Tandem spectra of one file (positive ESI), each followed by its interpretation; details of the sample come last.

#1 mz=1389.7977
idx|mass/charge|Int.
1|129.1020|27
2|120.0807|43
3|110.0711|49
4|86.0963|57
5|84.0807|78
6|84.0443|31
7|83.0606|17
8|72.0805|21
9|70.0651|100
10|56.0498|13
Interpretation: Fragments with one fitting formula: 129.1020 C6H13N2O+, 120.0807 C8H10N+, 110.0711 C5H8N3+, 86.0963 C5H12N+, 84.0807 C5H10N+, 84.0443 C4H6NO+, 83.0606 C4H7N2+, 72.0805 C4H10N+, 70.0651 C4H8N+, 56.0498 C3H6N+. Often a marker: 120.0807 (phenylalanine immonium), 110.0711 (histidine immonium), 86.0963 (leucine or isoleucine immonium); isomers are possible. No formula scored well. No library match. Retention time: 5.5 min.

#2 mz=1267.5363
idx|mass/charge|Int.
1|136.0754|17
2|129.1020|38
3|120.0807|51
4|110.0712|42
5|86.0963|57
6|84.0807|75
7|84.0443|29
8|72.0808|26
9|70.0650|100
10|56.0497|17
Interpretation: Fragments with one fitting formula: 136.0754 C8H10NO+, 129.1020 C6H13N2O+, 120.0807 C8H10N+, 110.0712 C5H8N3+, 86.0963 C5H12N+, 84.0807 C5H10N+, 84.0443 C4H6NO+, 72.0808 C4H10N+, 70.0650 C4H8N+, 56.0497 C3H6N+. Often a marker: 136.0754 (tyrosine immonium), 120.0807 (phenylalanine immonium), 110.0712 (histidine immonium); isomers are possible. No formula scored well. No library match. Retention time: 5.5 min.

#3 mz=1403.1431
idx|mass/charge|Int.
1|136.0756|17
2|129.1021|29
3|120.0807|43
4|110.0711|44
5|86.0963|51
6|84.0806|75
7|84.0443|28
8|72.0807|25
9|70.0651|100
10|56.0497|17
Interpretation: Fragments with one fitting formula: 136.0756 C8H10NO+, 129.1021 C6H13N2O+, 120.0807 C8H10N+, 110.0711 C5H8N3+, 86.0963 C5H12N+, 84.0806 C5H10N+, 84.0443 C4H6NO+, 72.0807 C4H10N+, 70.0651 C4H8N+, 56.0497 C3H6N+. Often a marker: 136.0756 (tyrosine immonium), 120.0807 (phenylalanine immonium), 110.0711 (histidine immonium); isomers are possible. No formula scored well. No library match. Retention time: 5.5 min.

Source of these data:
Source: Mus musculus
Mass spectrometer: Q Exactive
Extract: 70% methanol
Material: blood serum
Dataset: BAAT knockout mouse metabolome
